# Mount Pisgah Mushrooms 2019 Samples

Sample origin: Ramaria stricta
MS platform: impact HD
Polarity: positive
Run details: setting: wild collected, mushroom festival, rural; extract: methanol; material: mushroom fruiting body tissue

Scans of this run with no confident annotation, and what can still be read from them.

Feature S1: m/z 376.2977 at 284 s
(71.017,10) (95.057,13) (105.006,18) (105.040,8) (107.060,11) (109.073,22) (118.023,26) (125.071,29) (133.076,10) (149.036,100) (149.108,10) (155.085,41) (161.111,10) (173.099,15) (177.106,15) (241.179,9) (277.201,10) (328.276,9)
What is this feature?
Fragments with one fitting formula: 155.085 C12H11+, 133.076 C8H9N2+, 107.060 C6H7N2+. Formula: undetermined. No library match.

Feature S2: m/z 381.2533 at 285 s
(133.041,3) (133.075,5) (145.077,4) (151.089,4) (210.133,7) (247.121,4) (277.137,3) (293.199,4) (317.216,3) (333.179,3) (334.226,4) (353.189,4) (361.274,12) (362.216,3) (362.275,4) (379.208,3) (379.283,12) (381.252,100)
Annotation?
Formula: undetermined. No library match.

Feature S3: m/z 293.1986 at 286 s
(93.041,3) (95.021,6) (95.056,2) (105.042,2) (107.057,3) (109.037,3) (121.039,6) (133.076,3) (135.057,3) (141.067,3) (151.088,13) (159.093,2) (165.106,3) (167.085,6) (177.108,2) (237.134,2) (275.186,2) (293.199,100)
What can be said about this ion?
Fragments with one fitting formula: 133.076 C8H9N2+. Formula: undetermined. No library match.

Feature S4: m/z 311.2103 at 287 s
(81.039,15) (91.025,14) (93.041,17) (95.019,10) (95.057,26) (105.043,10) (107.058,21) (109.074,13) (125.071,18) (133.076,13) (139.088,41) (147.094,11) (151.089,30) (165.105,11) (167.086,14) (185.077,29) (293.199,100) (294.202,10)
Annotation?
Losses from the precursor: H2O to 293.199. Fragments with one fitting formula: 133.076 C8H9N2+. Formula: undetermined. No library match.

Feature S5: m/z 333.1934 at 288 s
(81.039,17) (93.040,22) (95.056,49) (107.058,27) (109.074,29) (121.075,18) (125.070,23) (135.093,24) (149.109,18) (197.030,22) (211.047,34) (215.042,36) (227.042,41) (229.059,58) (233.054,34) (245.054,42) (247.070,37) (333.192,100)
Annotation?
Tentative composition C17H25N4O3+. This scan alone may not settle the call. Much of the strong signal is not assigned to this ion.

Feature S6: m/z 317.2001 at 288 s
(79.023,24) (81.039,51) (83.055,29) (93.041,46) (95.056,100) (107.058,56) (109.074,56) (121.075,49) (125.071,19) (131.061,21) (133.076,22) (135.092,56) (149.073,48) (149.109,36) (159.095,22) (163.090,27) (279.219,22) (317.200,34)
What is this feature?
Fragments with one fitting formula: 133.076 C8H9N2+, 131.061 C8H7N2+, 121.075 C7H9N2+. Formula: undetermined. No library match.

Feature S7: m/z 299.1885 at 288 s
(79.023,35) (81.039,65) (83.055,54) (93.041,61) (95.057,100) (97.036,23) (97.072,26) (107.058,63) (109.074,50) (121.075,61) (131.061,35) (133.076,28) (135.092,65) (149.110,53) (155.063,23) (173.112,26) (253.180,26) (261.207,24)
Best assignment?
Fragments with one fitting formula: 133.076 C8H9N2+, 131.061 C8H7N2+, 121.075 C7H9N2+. Formula: undetermined. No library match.

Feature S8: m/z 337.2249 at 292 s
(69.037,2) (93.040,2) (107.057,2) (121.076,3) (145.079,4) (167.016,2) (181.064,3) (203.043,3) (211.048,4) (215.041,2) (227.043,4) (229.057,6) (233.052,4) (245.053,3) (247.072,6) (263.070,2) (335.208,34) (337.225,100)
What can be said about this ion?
Fragments with one fitting formula: 121.076 C7H9N2+. Candidate ion formulas, none certain: C17H29N4O3+, score 0.08. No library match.

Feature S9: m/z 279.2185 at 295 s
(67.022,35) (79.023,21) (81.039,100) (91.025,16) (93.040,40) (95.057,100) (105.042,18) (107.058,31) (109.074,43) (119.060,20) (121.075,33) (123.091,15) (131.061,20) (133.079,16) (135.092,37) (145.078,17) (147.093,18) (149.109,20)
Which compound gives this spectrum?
Fragments with one fitting formula: 135.092 C8H11N2+, 123.091 C7H11N2+, 121.075 C7H9N2+, 119.060 C7H7N2+. Formula: undetermined. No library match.

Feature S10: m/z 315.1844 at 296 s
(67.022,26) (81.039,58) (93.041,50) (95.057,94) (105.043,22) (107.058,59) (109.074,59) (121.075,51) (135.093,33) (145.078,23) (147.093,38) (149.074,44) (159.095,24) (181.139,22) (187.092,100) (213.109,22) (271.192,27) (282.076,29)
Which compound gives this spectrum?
Formula: undetermined. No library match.

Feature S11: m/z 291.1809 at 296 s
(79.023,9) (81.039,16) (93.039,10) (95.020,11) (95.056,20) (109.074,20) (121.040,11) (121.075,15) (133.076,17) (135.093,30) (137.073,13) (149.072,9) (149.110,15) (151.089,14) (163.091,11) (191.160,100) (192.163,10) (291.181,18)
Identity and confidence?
Fragments with one fitting formula: 133.076 C8H9N2+. Formula: undetermined. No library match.

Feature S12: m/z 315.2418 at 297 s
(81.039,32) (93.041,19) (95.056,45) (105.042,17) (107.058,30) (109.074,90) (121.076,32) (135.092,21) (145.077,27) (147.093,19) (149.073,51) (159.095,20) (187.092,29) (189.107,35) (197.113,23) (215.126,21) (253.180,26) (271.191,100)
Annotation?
Fragments with one fitting formula: 121.076 C7H9N2+. Formula: undetermined. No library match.

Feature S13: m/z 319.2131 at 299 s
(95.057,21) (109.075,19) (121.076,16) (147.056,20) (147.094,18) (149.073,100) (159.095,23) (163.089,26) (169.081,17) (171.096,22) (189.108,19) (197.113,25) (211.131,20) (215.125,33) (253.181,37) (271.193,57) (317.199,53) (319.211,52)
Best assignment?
Fragments with one fitting formula: 121.076 C7H9N2+. Formula: undetermined. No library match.

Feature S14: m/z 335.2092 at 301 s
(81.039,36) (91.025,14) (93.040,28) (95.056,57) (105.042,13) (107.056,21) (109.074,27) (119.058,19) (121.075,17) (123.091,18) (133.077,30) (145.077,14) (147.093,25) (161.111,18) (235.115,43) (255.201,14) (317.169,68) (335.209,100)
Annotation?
Fragments with one fitting formula: 121.075 C7H9N2+. Formula: undetermined. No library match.

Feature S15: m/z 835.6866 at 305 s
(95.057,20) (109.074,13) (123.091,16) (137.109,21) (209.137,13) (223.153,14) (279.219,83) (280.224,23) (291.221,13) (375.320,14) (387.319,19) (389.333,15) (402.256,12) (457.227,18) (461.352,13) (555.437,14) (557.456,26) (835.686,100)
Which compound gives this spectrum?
Fragments with one fitting formula: 123.091 C7H11N2+. Formula: undetermined. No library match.

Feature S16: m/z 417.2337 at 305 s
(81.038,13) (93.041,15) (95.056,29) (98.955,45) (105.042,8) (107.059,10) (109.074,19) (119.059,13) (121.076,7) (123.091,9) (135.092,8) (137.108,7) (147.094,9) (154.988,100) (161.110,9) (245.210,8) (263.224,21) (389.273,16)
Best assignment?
Fragments with one fitting formula: 137.108 C8H13N2+, 135.092 C8H11N2+, 123.091 C7H11N2+, 121.076 C7H9N2+. Formula: undetermined. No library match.

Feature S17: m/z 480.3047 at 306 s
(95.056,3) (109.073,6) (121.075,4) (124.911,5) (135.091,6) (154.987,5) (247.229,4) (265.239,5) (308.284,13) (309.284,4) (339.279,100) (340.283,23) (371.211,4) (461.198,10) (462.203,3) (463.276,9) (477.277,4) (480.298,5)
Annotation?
Fragments with one fitting formula: 135.091 C8H11N2+. Candidate ion formulas, none certain: C23H43N3NaO6+, score 0.11. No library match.

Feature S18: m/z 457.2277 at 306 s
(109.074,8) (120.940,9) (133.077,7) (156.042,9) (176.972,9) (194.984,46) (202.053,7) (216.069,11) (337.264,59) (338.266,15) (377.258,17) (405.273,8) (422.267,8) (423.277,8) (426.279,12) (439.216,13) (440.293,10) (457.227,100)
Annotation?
Losses from the precursor: H2O to 439.216. Formula: undetermined. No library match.

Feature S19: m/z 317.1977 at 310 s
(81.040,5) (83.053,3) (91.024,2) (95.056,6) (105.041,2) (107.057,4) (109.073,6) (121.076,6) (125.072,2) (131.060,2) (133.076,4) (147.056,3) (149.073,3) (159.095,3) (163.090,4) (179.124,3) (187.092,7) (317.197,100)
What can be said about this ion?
Fragments with one fitting formula: 133.076 C8H9N2+, 131.060 C8H7N2+, 121.076 C7H9N2+. Formula: undetermined. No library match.

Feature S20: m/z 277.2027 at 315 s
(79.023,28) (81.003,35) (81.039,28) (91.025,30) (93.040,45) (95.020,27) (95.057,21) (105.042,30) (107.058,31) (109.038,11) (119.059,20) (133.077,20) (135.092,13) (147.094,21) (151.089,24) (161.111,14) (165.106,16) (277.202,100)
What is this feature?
Fragments with one fitting formula: 135.092 C8H11N2+, 133.077 C8H9N2+. Formula: undetermined. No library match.

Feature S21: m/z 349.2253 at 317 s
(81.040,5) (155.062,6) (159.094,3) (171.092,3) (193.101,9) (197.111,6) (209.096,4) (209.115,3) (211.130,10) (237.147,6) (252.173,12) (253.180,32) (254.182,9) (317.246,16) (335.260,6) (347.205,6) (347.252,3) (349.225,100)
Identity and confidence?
Formula: undetermined. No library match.

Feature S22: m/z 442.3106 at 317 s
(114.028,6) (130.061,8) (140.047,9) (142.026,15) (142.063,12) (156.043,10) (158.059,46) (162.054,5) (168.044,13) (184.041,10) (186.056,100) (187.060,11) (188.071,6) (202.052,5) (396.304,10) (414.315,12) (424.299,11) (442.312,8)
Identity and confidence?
Losses from the precursor: H2O to 424.299, CO to 414.315. Formula: undetermined. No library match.

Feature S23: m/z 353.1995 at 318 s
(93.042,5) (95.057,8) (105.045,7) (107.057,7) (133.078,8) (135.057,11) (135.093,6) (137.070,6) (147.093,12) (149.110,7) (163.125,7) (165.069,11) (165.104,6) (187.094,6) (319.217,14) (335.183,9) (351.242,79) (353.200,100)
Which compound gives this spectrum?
Fragments with one fitting formula: 105.045 C6H5N2+. Formula: undetermined. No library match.

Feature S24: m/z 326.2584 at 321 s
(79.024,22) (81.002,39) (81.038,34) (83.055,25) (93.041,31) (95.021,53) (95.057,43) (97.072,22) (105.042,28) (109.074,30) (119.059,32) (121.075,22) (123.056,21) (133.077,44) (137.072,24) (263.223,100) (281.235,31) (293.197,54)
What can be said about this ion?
Fragments with one fitting formula: 121.075 C7H9N2+. Formula: undetermined. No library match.

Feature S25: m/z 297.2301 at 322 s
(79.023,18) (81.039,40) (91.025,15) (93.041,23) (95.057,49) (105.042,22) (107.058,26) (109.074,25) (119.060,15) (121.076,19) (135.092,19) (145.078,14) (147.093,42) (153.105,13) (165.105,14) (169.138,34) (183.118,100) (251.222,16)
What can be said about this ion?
Fragments with one fitting formula: 135.092 C8H11N2+, 121.076 C7H9N2+, 119.060 C7H7N2+. Formula: undetermined. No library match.
